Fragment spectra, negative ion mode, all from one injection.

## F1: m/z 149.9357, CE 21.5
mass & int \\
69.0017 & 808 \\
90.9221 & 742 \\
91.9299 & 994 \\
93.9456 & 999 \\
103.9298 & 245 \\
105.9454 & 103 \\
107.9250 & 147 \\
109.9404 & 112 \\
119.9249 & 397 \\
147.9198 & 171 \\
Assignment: Reads as inorganic or metal-containing ion. Observed at 995 s.

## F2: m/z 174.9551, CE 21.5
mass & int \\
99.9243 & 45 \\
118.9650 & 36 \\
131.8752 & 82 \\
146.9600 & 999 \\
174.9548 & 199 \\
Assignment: Reads as inorganic or metal-containing ion. Observed at 995 s.

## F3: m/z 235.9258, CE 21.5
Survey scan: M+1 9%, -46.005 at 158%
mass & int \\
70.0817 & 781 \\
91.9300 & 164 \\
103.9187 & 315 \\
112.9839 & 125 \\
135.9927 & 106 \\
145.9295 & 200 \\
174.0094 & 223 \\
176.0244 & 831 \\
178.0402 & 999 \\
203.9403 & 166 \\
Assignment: Reads as inorganic or metal-containing ion. Observed at 996 s.

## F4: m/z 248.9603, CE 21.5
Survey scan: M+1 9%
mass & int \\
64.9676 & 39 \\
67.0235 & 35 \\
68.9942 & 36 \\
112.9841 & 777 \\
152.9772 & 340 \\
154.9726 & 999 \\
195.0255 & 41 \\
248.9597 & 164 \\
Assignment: Reads as inorganic or metal-containing ion. Observed at 996 s.

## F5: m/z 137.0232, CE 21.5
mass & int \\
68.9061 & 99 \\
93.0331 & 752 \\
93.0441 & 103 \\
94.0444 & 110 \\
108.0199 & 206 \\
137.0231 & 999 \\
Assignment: Mass differences fit CO2 to 93.0331. Formula: undetermined. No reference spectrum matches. The spectrum may be mixed. Observed at 996 s.

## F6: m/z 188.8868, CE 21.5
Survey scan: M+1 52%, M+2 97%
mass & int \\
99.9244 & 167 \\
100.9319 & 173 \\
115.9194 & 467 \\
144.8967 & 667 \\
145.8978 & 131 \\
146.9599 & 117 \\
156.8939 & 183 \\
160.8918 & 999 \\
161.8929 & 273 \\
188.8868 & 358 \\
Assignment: Reads as inorganic or metal-containing ion. Observed at 996 s.

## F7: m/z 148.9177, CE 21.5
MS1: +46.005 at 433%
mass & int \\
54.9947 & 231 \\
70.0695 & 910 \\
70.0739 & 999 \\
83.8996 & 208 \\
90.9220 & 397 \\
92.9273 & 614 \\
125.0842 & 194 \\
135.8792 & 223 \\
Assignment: Reads as inorganic or metal-containing ion. A better scan would help confirm this. Observed at 996 s.

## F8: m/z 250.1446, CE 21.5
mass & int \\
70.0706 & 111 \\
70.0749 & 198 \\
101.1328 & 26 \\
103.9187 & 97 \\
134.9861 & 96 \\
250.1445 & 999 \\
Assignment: Reads as inorganic or metal-containing ion. A better scan would help confirm this. The spectrum may be mixed. Observed at 996 s.

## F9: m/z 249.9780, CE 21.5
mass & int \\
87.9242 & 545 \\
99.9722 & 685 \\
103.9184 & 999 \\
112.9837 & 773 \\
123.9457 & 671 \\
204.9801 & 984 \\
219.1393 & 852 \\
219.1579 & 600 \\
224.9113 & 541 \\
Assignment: Reads as inorganic or metal-containing ion. The spectrum may be mixed. Observed at 996 s.

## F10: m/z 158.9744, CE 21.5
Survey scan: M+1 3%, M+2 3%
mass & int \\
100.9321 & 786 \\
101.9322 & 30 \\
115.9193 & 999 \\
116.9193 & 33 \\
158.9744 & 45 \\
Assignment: Reads as inorganic or metal-containing ion. Observed at 997 s.

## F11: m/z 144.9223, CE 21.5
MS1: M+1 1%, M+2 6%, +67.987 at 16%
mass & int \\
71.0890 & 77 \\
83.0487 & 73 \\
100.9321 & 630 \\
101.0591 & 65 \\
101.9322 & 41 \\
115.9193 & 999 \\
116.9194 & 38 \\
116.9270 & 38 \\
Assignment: Reads as inorganic or metal-containing ion. Observed at 997 s.

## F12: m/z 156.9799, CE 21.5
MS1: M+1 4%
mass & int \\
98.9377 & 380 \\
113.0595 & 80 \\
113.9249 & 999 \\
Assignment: Reads as inorganic or metal-containing ion. Observed at 997 s.

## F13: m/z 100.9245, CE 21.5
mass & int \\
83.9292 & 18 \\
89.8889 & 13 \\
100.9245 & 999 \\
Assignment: Reads as inorganic or metal-containing ion. A better scan would help confirm this. The spectrum may be mixed. Observed at 997 s.

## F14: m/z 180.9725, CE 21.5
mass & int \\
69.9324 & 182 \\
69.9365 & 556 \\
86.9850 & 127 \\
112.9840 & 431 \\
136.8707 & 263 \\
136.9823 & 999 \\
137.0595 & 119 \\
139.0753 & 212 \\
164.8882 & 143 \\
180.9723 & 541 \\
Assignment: Reads as inorganic or metal-containing ion. The spectrum may be mixed. Observed at 998 s.

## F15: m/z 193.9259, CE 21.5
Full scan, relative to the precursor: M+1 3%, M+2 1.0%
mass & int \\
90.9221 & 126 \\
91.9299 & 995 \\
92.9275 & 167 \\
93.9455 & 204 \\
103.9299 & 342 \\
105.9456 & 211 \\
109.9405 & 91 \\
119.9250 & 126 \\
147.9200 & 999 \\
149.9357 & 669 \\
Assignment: Reads as inorganic or metal-containing ion. Observed at 998 s.

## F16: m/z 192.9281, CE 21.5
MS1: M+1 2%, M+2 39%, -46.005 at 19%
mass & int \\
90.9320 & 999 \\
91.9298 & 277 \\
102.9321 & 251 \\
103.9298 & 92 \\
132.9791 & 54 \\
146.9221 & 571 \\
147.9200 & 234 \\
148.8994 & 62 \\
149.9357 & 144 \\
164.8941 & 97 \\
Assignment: Reads as inorganic or metal-containing ion. Observed at 998 s.

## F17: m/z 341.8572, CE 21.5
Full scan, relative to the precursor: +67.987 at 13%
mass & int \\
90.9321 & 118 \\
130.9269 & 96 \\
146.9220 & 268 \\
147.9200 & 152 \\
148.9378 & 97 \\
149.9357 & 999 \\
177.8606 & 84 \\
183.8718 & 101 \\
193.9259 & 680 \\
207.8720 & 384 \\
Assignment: Reads as inorganic or metal-containing ion. Observed at 999 s.

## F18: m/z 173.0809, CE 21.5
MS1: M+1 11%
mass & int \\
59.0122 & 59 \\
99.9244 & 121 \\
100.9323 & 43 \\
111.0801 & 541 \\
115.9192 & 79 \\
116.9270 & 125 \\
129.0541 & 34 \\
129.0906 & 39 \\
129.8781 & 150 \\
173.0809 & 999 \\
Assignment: Reads as inorganic or metal-containing ion. A better scan would help confirm this. Observed at 999 s.

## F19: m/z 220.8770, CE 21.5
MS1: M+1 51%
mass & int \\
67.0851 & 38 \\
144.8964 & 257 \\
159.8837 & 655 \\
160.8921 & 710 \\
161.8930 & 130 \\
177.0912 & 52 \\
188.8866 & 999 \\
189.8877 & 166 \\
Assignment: Reads as inorganic or metal-containing ion. Observed at 999 s.

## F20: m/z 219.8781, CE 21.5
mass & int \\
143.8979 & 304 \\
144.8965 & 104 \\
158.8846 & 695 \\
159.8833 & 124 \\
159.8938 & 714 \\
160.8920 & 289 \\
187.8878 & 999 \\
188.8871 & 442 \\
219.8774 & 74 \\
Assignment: Reads as inorganic or metal-containing ion. Observed at 999 s.

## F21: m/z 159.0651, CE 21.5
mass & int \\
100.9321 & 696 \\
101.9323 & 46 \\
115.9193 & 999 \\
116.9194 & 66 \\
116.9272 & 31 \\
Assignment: Reads as inorganic or metal-containing ion. The spectrum may be mixed. Observed at 999 s.

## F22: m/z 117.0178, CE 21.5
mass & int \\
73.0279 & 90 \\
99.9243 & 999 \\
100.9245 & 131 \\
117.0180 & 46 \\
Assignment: Reads as inorganic or metal-containing ion. The spectrum may be mixed. Observed at 999 s.

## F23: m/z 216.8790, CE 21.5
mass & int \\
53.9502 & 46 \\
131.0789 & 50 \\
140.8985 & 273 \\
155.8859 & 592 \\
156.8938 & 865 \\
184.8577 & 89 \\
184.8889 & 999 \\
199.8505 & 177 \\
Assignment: Reads as inorganic or metal-containing ion. Observed at 1000 s.

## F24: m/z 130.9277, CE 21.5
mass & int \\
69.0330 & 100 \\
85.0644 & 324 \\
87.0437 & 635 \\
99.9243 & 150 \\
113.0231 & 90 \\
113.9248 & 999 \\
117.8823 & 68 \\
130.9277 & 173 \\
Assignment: Reads as inorganic or metal-containing ion. The spectrum may be mixed. Observed at 1000 s.

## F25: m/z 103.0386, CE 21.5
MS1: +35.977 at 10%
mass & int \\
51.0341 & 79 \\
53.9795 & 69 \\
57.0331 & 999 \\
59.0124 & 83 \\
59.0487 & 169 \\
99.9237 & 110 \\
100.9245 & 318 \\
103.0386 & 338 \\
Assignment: Mass differences fit CO2 to 59.0487, CH2O2 to 57.0331. Formula: undetermined. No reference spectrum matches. Observed at 1000 s.

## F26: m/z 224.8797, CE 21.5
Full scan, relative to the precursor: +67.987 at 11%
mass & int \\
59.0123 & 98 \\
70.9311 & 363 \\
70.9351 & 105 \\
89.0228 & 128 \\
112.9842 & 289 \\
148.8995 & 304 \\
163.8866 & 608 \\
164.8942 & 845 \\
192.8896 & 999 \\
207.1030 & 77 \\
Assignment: Reads as inorganic or metal-containing ion. Observed at 1000 s.

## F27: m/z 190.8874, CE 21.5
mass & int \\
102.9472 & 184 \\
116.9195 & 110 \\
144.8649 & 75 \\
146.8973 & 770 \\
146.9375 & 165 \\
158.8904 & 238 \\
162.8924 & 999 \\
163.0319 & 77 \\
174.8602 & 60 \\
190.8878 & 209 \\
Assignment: Reads as inorganic or metal-containing ion. The spectrum may be mixed. Observed at 1001 s.

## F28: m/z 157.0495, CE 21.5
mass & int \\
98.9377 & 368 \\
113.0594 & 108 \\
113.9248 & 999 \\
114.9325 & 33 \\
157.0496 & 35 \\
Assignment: Reads as inorganic or metal-containing ion. The spectrum may be mixed. Observed at 1001 s.

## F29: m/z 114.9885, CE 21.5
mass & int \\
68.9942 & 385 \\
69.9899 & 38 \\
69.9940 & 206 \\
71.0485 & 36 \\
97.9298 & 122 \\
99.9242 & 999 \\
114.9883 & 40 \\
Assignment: Reads as inorganic or metal-containing ion. A better scan would help confirm this. The spectrum may be mixed. Observed at 1001 s.

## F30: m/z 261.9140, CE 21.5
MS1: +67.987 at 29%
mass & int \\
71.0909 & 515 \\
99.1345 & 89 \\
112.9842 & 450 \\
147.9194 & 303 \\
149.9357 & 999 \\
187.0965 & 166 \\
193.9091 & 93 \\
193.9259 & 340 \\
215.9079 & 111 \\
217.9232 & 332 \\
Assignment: Reads as inorganic or metal-containing ion. Observed at 1001 s.

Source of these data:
Organism or sample type: Solanum lycopersicum
MS platform: Thermo Q Exactive Plus Orbitrap
Study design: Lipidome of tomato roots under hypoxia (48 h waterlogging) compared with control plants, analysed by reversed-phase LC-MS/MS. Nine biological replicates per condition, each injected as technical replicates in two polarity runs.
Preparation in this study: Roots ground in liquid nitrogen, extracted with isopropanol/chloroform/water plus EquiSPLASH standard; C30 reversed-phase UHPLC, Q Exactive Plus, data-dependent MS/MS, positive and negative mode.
Treatment: hypoxia (48 h waterlogging)
Material: roots
Method: C30 reversed phase, negative mode
Extract: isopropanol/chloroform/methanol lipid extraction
Strain: Moneymaker
Project: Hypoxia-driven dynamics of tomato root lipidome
